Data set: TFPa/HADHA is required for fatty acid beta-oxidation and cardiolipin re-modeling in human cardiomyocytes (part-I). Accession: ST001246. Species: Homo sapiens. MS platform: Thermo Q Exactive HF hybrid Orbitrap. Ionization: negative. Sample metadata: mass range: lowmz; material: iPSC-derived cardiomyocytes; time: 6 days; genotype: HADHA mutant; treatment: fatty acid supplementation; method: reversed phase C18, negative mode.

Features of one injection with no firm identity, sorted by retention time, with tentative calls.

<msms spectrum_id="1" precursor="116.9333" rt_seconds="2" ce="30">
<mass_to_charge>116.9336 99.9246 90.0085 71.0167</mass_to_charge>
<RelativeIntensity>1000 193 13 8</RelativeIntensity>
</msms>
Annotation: Reads as inorganic or metal-containing ion. Confidence 0.65.

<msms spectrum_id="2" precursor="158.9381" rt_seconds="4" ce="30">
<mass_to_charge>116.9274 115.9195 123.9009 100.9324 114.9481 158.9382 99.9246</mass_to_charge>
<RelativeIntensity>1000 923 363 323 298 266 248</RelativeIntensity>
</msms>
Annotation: Reads as inorganic or metal-containing ion. Confidence 0.80. The spectrum may be mixed.

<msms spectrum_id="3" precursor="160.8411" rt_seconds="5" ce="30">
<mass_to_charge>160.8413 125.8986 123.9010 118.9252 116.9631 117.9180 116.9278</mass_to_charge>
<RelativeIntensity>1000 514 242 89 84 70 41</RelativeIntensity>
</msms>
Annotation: Reads as inorganic or metal-containing ion. Confidence 0.80.

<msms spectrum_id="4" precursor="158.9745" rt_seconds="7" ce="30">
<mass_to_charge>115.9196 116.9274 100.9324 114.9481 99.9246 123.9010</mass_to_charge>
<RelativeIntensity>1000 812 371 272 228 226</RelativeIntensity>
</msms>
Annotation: Reads as inorganic or metal-containing ion. Confidence 0.80. The spectrum may be mixed.

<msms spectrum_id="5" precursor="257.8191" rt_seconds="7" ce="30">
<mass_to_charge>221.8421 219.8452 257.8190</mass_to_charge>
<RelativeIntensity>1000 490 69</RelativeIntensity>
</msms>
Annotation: Reads as inorganic or metal-containing ion. A better scan would help confirm this. Confidence 0.78.

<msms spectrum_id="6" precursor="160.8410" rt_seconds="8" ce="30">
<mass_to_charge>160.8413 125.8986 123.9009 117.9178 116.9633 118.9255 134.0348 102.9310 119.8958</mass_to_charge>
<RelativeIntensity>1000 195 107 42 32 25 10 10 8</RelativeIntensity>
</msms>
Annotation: Reads as inorganic or metal-containing ion. Confidence 0.80.

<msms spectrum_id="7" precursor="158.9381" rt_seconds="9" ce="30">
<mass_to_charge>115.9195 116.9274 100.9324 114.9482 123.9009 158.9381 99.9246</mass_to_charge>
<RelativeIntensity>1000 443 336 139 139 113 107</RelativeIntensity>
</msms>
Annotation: Reads as inorganic or metal-containing ion. Confidence 0.80. The spectrum may be mixed.

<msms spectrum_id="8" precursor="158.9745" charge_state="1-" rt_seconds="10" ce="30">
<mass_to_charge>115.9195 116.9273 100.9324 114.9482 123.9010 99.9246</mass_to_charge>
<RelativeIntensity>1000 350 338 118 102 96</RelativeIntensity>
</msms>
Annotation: Reads as inorganic or metal-containing ion. Confidence 0.80.

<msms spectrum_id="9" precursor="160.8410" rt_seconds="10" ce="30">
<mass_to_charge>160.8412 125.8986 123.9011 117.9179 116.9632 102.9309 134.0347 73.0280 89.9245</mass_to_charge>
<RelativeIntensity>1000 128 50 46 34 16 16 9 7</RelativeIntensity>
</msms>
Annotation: Reads as inorganic or metal-containing ion. Confidence 0.80.

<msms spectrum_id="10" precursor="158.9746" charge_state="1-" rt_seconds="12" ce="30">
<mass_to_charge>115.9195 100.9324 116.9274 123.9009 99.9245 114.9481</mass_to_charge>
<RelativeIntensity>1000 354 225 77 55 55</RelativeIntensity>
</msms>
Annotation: Reads as inorganic or metal-containing ion. Confidence 0.80.

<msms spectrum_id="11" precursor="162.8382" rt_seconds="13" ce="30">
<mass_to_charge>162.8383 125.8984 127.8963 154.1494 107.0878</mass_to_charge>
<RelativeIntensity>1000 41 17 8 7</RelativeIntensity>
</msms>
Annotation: Reads as inorganic or metal-containing ion. Confidence 0.65.

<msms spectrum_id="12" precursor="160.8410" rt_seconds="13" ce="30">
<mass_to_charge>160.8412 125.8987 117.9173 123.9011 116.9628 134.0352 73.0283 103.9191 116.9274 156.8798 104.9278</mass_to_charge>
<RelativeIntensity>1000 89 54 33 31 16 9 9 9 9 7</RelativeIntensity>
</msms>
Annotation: Reads as inorganic or metal-containing ion. Confidence 0.80.

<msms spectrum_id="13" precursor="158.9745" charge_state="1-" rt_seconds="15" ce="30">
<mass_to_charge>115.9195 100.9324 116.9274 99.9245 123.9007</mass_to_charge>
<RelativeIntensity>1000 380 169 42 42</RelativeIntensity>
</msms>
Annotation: Reads as inorganic or metal-containing ion. Confidence 0.80.

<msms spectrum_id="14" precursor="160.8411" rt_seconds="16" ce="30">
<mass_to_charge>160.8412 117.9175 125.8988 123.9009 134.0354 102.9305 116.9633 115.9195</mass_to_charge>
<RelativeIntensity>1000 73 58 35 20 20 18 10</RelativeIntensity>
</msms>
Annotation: Reads as inorganic or metal-containing ion. Confidence 0.80.

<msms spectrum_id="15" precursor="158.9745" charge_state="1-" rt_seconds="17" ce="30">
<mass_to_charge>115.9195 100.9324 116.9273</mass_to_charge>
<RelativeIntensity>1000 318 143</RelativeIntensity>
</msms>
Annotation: Reads as inorganic or metal-containing ion. Confidence 0.80.

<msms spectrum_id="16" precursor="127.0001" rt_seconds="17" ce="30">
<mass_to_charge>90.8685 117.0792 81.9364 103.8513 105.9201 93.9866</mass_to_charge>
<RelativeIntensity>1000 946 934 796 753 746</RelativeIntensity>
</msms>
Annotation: Reads as inorganic or metal-containing ion. Confidence 0.65.

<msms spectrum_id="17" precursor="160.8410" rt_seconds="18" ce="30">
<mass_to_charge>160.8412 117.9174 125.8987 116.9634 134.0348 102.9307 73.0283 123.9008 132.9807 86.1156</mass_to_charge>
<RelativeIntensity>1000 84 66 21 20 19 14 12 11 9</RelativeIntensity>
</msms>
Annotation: Reads as inorganic or metal-containing ion. Confidence 0.80.

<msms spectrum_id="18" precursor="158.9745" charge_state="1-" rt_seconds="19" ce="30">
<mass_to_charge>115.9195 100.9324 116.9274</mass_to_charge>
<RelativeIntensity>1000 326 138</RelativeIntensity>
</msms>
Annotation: Reads as inorganic or metal-containing ion. Confidence 0.80.

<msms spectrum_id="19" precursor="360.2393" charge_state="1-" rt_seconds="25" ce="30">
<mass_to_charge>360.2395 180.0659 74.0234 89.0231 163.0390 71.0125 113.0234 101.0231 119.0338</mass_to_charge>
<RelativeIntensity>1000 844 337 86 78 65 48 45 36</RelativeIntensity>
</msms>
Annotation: C18H34NO6-; most likely C18H35NO6 as [M-H]-. No structure assigned. Likely class: Carboxylic acids and derivatives. A better scan would help confirm this. Confidence 0.91. The spectrum may be mixed.
Chance of each structure for C18H35NO6 [M-H]-: O=C(O)CNC(=O)CCCCCCCC(O)C(O)CCCCCCO (in silico): 14%; not listed: 86%
Peak assignments: 360.2395 C18H34NO6- (precursor); 180.0659 C9H10NO3-; 163.0390 C9H7O3-; 113.0234 C5H5O3-

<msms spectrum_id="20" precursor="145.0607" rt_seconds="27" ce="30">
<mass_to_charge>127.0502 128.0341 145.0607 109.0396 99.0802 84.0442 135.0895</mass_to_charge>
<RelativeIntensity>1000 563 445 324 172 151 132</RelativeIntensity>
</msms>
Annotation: Neutral losses: NH3 to 128.0341, H2O to 127.0502, 2 H2O to 109.0396.

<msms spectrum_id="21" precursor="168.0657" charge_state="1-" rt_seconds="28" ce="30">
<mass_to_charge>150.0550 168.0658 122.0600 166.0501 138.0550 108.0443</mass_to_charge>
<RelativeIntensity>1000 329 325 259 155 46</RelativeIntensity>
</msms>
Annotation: Neutral losses: H2O to 150.0550, CH2O to 138.0550, CH2O2 to 122.0600.

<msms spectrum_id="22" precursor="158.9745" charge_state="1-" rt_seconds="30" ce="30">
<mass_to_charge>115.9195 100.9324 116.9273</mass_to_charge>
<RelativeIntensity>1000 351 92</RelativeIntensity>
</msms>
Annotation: Reads as inorganic or metal-containing ion. Confidence 0.80.

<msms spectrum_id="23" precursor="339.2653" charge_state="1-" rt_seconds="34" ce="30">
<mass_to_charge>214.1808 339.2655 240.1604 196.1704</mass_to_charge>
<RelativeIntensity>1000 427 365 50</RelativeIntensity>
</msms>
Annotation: Likely CUDA (internal standard), O=C(O)CCCCCCCCCCCNC(=O)NC1CCCCC1 or a close isomer (C19H36N2O3, [M-H]-). Confidence 0.75.
Chance of each structure for C19H36N2O3 [M-H]-: CUDA (internal standard), O=C(O)CCCCCCCCCCCNC(=O)NC1CCCCC1: 75%; not listed: 25%
Peak assignments: 339.2655 C19H35N2O3- (precursor); 240.1604 C13H22NO3-; 214.1808 C12H24NO2-; 196.1704 C12H22NO-

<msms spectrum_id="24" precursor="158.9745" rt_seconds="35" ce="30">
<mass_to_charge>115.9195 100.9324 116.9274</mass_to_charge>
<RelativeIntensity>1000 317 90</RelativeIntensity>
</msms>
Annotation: Reads as inorganic or metal-containing ion. Confidence 0.80.

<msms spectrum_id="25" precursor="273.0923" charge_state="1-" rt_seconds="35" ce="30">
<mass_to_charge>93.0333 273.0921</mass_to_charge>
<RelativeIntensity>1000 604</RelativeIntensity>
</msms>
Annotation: Candidate ion formulas, none certain: C14H14ClN4- 0.10.

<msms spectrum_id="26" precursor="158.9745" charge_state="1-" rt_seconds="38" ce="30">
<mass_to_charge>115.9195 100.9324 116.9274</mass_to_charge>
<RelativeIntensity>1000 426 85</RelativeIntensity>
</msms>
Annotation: Reads as inorganic or metal-containing ion. Confidence 0.80.

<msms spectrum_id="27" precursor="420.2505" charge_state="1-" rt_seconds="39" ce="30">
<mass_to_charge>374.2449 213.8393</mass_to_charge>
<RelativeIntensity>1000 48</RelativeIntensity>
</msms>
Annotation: Ion formula probably C22H34N3O5-. A better scan would help confirm this. Confidence 0.81.
Peak assignments: 374.2449 C21H32N3O3-

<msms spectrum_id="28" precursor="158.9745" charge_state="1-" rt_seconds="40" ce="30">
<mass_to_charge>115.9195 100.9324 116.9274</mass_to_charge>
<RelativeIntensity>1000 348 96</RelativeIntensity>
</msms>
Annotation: Reads as inorganic or metal-containing ion. Confidence 0.80.

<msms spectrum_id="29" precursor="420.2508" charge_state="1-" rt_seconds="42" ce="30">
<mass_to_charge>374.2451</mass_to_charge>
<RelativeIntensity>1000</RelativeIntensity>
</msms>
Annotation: Ion formula probably C22H34N3O5-. Confidence 0.53.
Peak assignments: 374.2451 C21H32N3O3-
